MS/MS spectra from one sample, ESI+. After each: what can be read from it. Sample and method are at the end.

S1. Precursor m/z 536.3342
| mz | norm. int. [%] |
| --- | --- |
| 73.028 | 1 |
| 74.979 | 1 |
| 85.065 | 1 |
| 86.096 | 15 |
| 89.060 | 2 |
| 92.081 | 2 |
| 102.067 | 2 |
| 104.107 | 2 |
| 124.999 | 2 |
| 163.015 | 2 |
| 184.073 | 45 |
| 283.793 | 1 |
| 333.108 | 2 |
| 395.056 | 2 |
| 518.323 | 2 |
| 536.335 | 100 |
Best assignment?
Likely formula C26H50NO8P ([M+H]+, ion C26H51NO8P+). Eluted at 774 s.
Fragment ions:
86.096 = C5H12N+
89.060 = C4H9O2+
104.107 = C5H14NO+
124.999 = C2H6O4P+
163.015 = C5H8O4P+
184.073 = C5H15NO4P+
518.323 = C26H49NO7P+ (H2O lost)
536.335 = precursor

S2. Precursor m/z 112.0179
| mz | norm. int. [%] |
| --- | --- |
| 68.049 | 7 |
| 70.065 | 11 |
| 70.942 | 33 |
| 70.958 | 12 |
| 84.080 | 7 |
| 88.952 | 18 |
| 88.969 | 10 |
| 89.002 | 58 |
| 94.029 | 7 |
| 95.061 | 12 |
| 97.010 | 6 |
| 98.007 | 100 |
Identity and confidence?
Likely inorganic or metal-containing ion. This scan alone may not settle the call. Eluted at 777 s.

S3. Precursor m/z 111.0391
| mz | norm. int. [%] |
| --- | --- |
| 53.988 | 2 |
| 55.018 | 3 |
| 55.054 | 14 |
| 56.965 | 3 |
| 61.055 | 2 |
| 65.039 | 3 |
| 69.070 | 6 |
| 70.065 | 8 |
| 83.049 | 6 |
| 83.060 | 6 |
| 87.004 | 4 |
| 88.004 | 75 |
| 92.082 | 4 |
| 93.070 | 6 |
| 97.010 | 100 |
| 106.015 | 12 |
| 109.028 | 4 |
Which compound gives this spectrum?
No annotation. Eluted at 779 s.

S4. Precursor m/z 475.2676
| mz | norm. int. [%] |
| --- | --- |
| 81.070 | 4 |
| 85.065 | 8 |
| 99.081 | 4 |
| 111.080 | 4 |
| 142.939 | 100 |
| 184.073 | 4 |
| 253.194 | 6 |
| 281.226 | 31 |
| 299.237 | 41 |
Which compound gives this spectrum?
Best ion formula, uncertain: C27H39O7+. This scan alone may not settle the call. Some main peaks are unassigned, so the spectrum may be mixed. Eluted at 781 s.

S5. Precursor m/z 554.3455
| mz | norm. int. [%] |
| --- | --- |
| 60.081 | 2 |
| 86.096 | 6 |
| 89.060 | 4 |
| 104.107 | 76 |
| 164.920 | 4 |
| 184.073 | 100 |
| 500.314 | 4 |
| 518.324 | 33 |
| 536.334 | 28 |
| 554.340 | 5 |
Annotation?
Tentatively the lipid PC 18:0;O (C26H52NO9P, [M+H]+). Eluted at 783 s.
Fragment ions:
86.096 = C5H12N+
104.107 = C5H14NO+
184.073 = C5H15NO4P+
518.324 = C26H49NO7P+ (2 H2O lost)
536.334 = C26H51NO8P+ (H2O lost)
554.340 = precursor

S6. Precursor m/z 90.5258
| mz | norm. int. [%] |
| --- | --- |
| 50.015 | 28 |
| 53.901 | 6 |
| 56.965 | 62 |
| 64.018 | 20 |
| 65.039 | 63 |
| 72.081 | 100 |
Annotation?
Unassigned. Eluted at 784 s.

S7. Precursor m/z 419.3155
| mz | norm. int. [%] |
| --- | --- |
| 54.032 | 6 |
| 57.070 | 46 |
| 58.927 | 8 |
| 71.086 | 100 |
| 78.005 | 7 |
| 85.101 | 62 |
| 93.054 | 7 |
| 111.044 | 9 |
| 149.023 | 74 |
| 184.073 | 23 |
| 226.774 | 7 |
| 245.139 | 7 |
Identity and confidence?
Likely formula C26H42O4 ([M+H]+, ion C26H43O4+). Eluted at 787 s.
Chance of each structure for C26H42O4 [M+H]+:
Diisononyl phthalate, CC(C)CCCCCCOC(=O)c1ccccc1C(=O)OCCCCCCC(C)C, p=0.30
Bis(3,5,5-trimethylhexyl) phthalate, CC(CCOC(=O)c1ccccc1C(=O)OCCC(C)CC(C)(C)C)CC(C)(C)C, p=0.05
bis(2,4-dimethylheptyl) benzene-1,2-dicarboxylate, CCCC(C)CC(C)COC(=O)c1ccccc1C(=O)OCC(C)CC(C)CCC, p=0.03
other, p=0.62
Fragment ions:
57.070 = C4H9+
71.086 = C5H11+
85.101 = C6H13+
93.054 = C3H9O3+
111.044 = C6H7O2+
149.023 = C8H5O3+
184.073 = C9H12O4+•

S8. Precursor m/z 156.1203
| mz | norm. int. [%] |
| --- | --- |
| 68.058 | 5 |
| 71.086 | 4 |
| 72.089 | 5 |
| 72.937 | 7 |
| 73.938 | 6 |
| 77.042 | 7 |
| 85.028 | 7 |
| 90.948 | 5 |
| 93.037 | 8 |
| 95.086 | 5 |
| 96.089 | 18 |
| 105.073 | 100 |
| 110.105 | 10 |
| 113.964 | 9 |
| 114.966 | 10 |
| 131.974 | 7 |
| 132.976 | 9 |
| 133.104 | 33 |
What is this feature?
No annotation. Eluted at 788 s.

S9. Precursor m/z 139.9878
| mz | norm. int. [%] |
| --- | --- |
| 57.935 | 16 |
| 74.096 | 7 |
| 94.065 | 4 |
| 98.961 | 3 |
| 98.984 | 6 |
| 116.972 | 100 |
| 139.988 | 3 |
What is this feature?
Likely inorganic or metal-containing ion. Eluted at 788 s.

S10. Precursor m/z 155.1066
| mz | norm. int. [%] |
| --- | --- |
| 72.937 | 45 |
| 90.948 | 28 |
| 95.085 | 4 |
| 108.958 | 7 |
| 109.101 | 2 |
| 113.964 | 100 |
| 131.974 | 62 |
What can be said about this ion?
Likely formula C9H14O2 ([M+H]+, ion C9H15O2+). Some main peaks are unassigned, so the spectrum may be mixed. Eluted at 791 s.

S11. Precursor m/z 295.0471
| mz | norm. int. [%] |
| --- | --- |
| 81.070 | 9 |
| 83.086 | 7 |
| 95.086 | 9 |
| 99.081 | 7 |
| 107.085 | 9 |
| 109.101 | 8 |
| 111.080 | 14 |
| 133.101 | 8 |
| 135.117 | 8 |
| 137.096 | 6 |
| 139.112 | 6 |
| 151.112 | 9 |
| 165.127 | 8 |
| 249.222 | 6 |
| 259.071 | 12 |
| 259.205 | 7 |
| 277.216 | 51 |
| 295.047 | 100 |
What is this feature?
Mass differences fit HCl to 259.071. Low-mass fragments fit 139.112 C9H15O+, 137.096 C9H13O+, 111.080 C7H11O+, 109.101 C8H13+, 107.085 C8H11+, 99.081 C6H11O+, 95.086 C7H11+, 83.086 C6H11+, 81.070 C6H9+. Eluted at 791 s.

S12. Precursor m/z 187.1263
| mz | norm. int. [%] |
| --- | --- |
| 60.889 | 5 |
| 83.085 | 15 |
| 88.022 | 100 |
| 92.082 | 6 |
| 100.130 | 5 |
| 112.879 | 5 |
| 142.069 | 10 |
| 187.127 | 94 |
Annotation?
[M+H]+ of C9H18N2S, probably 3-cyclohexyl-1,1-dimethylthiourea, CN(C)C(=S)NC1CCCCC1. Eluted at 791 s.
Chance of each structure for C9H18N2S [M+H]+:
3-cyclohexyl-1,1-dimethylthiourea, CN(C)C(=S)NC1CCCCC1, p=0.74
other, p=0.26
Fragment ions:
83.085 = C6H11+ (piece *C1CCCCC1)
88.022 = C3H6NS+ (C6H13N lost)
142.069 = C7H12NS+ (C2H7N lost)
187.127 = precursor

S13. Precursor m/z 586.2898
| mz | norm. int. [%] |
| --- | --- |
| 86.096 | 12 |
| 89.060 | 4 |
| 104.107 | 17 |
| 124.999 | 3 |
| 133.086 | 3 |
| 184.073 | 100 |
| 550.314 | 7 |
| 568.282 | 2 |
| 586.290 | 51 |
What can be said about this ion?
Low-mass fragments fit 104.107 C5H14NO+, 86.096 C5H12N+. Often a marker: 104.107 (choline); isomers are possible. Eluted at 793 s.

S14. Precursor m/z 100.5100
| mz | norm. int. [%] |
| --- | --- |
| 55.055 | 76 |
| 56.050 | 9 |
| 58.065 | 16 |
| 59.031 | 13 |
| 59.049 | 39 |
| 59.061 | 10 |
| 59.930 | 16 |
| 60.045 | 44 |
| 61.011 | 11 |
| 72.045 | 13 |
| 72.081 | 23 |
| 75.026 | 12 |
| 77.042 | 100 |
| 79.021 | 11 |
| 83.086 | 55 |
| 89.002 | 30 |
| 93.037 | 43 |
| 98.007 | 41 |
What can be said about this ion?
Unknown. Eluted at 793 s.

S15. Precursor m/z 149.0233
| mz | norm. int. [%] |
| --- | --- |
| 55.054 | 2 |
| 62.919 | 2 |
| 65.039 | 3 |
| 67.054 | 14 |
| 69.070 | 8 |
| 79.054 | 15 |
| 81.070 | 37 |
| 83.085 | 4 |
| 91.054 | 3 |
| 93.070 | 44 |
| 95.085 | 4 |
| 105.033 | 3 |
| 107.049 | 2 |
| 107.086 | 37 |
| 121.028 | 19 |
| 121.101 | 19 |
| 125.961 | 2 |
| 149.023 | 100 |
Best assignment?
Ion formula C8H5O3+; adduct and structure open. This scan alone may not settle the call. Eluted at 793 s.

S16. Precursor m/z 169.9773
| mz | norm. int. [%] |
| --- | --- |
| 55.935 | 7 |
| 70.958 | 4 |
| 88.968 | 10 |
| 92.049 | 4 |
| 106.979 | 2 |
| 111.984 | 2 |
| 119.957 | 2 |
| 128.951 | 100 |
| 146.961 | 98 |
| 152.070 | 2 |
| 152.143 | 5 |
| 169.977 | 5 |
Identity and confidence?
Likely inorganic or metal-containing ion. Eluted at 794 s.

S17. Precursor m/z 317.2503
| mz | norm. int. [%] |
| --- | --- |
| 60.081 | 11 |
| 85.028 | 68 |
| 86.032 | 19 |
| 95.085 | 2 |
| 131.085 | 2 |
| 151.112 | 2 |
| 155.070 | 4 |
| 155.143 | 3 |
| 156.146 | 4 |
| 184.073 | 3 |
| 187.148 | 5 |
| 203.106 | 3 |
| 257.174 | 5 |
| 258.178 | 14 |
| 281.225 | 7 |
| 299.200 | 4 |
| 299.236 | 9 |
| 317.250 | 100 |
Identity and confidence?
Mass differences fit C3H9N to 258.178. Low-mass fragments fit 85.028 C4H5O2+, 60.081 C3H10N+. Often a marker: 85.028 (the acylcarnitine marker); isomers are possible. Eluted at 794 s.

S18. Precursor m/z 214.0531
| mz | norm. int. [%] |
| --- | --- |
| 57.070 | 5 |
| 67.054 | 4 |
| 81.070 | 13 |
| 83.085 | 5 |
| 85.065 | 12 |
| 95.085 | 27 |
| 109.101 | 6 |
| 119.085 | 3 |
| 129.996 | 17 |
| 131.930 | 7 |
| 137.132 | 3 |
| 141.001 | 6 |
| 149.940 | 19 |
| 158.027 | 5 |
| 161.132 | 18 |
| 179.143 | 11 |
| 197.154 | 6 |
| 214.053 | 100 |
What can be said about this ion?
Low-mass fragments fit 119.085 C9H11+, 95.085 C7H11+, 85.065 C5H9O+, 83.085 C6H11+, 81.070 C6H9+, 67.054 C5H7+, 57.070 C4H9+. Eluted at 797 s.

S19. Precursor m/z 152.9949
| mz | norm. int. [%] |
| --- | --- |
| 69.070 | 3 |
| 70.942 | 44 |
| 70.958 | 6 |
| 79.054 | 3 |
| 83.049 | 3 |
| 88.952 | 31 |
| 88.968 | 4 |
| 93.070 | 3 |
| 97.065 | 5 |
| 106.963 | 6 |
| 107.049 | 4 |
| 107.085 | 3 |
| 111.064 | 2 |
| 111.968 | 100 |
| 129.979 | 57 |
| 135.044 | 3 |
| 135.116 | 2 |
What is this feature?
Likely inorganic or metal-containing ion. Eluted at 797 s.

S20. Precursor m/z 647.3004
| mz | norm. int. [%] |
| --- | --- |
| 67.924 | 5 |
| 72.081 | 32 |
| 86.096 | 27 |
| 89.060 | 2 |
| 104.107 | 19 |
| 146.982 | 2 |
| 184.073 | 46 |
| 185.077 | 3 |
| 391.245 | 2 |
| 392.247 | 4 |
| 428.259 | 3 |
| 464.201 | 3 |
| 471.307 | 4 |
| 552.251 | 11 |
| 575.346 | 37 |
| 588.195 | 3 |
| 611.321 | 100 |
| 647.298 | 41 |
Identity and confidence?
Low-mass fragments fit 104.107 C5H14NO+, 86.096 C5H12N+, 72.081 C4H10N+. Often a marker: 104.107 (choline); isomers are possible. Eluted at 798 s.

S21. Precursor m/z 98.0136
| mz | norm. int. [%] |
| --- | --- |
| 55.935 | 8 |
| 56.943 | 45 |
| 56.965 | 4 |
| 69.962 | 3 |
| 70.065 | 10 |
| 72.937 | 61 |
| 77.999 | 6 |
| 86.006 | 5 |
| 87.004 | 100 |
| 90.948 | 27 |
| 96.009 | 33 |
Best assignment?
Likely inorganic or metal-containing ion. This scan alone may not settle the call. Eluted at 798 s.

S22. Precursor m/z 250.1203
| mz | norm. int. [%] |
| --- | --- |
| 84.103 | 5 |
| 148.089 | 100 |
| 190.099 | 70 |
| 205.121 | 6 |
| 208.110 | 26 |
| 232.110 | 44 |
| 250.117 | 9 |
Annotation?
Mass differences fit H2O to 232.110, C2H2O to 208.110, C2H4O2 to 190.099. Formula candidates: C11H21ClNO3+ 0.13. Eluted at 798 s.

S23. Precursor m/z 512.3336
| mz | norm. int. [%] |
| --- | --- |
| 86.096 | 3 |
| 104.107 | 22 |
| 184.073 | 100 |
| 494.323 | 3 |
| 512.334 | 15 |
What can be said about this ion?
Tentatively the lipid LPC 16:0;O (C24H50NO8P, [M+H]+). Eluted at 800 s.
Fragment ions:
104.107 = C5H14NO+
184.073 = C5H15NO4P+
512.334 = precursor

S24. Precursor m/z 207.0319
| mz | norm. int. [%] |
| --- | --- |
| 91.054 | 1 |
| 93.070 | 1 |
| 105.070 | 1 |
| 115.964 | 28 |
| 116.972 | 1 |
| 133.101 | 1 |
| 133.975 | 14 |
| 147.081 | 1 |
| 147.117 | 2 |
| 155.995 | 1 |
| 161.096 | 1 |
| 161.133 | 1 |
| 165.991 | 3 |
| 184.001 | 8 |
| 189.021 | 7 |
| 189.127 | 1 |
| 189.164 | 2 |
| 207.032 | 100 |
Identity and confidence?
Mass differences fit H2O to 189.021. Eluted at 800 s.

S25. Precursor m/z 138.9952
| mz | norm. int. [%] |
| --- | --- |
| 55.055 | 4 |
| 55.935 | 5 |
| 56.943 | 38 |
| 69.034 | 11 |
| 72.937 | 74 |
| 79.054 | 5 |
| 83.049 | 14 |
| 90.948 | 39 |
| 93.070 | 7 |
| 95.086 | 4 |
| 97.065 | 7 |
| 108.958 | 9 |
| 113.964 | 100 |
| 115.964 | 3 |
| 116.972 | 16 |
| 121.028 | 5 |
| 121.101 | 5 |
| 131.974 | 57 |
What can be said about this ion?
Likely inorganic or metal-containing ion. Eluted at 801 s.

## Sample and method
Sample origin: Homo sapiens
Sample: material: cord serum; method: LC-MS/MS positive, data-dependent MS2 setting IE1
Study: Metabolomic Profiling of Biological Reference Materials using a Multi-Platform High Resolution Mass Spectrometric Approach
